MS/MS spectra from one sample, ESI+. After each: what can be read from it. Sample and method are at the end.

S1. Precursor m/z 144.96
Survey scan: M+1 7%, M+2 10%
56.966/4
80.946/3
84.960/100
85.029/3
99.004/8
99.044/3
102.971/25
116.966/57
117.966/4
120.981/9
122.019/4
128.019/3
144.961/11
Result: Reads as inorganic or metal-containing ion. Retention time: 4.3 min. CE 30.

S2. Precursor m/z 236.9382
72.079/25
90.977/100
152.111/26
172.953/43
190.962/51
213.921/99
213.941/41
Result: Reads as inorganic or metal-containing ion. The spectrum may be mixed. Retention time: 4.3 min. CE 30.

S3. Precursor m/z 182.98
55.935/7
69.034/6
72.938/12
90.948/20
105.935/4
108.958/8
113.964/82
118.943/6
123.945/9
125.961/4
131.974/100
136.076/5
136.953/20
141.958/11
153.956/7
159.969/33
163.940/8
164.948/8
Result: Reads as iron adduct ion (FeC6H9NS+). Retention time: 4.3 min. CE 30.

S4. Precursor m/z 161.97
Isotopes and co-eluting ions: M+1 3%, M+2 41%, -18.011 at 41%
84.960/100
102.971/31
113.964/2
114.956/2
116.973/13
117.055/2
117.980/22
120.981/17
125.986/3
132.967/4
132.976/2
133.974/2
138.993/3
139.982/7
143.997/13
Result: Reads as inorganic or metal-containing ion. Retention time: 4.3 min. CE 30.

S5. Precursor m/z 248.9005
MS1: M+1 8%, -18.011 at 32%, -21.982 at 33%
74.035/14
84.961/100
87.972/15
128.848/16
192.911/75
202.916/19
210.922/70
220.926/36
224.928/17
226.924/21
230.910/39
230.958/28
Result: Reads as inorganic or metal-containing ion. Retention time: 4.4 min. CE 30.

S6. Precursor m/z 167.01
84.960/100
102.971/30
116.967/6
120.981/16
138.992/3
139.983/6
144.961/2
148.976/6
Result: Reads as calcium adduct ion (CaC3H8N2O2Na+). Retention time: 4.4 min. CE 30.

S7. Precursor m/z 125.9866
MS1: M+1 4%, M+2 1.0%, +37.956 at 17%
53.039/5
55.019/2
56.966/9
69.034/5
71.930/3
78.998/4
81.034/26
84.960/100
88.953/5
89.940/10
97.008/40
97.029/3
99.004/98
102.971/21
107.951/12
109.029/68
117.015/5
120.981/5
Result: Reads as inorganic or metal-containing ion. Retention time: 4.4 min. CE 30.

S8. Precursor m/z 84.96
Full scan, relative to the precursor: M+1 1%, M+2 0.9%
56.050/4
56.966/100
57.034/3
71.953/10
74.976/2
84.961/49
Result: Reads as inorganic or metal-containing ion. Retention time: 4.4 min. CE 30.

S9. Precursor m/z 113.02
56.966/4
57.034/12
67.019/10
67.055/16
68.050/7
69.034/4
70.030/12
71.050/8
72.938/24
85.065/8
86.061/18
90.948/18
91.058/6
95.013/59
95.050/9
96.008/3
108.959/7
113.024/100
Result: Fragments with one fitting formula: 57.034 C3H5O+. Retention time: 4.4 min. CE 30.

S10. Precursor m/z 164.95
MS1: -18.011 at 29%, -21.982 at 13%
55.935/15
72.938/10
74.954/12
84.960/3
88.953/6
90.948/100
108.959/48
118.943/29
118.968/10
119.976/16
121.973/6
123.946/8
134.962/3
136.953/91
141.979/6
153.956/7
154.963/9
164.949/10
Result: Reads as inorganic or metal-containing ion. Retention time: 4.4 min. CE 30.

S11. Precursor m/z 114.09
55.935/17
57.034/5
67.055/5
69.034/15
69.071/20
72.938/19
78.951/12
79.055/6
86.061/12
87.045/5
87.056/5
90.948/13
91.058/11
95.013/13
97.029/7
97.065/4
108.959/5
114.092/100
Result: Fragments with one fitting formula: 86.061 C4H8NO+. The spectrum may be mixed. Retention time: 4.5 min. CE 30.

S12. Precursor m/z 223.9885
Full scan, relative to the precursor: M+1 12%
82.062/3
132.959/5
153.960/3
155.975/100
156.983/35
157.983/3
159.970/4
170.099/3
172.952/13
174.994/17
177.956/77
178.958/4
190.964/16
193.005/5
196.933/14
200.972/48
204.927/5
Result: Reads as inorganic or metal-containing ion. Retention time: 4.5 min. CE 30.

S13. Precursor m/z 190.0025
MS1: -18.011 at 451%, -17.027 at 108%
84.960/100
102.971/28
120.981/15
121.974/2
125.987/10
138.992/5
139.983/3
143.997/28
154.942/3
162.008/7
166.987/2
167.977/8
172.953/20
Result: Reads as inorganic or metal-containing ion. Retention time: 4.5 min. CE 30.

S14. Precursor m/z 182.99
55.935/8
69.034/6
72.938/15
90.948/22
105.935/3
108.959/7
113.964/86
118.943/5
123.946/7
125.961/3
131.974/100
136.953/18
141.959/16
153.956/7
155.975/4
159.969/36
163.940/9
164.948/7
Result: Reads as inorganic or metal-containing ion. Retention time: 4.5 min. CE 30.

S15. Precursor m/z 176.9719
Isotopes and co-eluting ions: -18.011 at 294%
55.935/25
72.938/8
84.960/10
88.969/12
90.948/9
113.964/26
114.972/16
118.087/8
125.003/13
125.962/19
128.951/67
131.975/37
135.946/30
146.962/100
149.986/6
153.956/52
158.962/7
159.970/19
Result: Reads as inorganic or metal-containing ion. Retention time: 4.5 min. CE 30.

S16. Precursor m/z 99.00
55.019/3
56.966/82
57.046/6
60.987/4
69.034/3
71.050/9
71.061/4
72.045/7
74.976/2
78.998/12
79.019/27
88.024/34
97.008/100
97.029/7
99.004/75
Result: Unassigned. The spectrum may be mixed. Retention time: 4.5 min. CE 30.

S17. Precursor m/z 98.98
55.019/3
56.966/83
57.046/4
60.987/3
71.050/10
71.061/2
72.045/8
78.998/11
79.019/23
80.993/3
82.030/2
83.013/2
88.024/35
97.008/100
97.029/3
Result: Not annotated. Retention time: 4.5 min. CE 30.

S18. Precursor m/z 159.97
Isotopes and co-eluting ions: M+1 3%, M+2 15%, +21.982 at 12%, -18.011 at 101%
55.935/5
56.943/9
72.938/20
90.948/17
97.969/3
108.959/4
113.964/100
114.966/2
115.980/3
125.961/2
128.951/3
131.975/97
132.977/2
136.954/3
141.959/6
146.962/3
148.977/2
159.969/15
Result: Reads as inorganic or metal-containing ion. Retention time: 4.5 min. CE 30.

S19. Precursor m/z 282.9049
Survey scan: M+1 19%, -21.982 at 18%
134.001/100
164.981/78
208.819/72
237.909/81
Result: Reads as inorganic or metal-containing ion. Retention time: 4.5 min. CE 30.

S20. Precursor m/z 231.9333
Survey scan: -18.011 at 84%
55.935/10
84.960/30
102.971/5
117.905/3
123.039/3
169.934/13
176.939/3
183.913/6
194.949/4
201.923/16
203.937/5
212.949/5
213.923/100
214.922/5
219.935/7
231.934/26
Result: Reads as inorganic or metal-containing ion. Retention time: 4.5 min. CE 30.

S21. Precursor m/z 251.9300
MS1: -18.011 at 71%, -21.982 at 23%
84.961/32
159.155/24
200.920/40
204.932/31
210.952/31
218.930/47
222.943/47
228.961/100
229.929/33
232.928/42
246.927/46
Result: Reads as inorganic or metal-containing ion. Retention time: 4.5 min. CE 30.

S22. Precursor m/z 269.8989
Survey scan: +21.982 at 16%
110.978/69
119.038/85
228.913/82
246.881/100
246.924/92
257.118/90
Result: Reads as inorganic or metal-containing ion. Retention time: 4.6 min. CE 30.

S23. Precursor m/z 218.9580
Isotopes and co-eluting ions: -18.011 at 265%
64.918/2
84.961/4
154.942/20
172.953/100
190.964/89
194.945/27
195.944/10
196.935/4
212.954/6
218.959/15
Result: Reads as inorganic or metal-containing ion. Retention time: 4.6 min. CE 30.

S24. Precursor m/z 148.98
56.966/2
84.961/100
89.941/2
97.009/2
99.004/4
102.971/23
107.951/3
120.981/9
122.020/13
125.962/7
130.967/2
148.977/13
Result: Reads as inorganic or metal-containing ion. Retention time: 4.6 min. CE 30.

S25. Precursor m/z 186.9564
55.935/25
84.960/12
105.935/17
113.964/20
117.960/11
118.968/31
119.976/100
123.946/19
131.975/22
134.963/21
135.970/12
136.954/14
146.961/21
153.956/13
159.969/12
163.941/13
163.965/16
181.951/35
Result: Reads as inorganic or metal-containing ion. The spectrum may be mixed. Retention time: 4.6 min. CE 30.

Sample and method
Species: Zea mays
Instrument: Thermo Q Exactive Orbitrap
Sample metadata: treatment: control temperature (normal day / normal night); material: Maize kernel; time: 16 days after pollination; method: positive mode; chromatography: Reversed phase; ACE Excel 2 C18-PFP (100 x 2.1mm, 2um)
Study: 2014 Biotron Experiment Metabolites
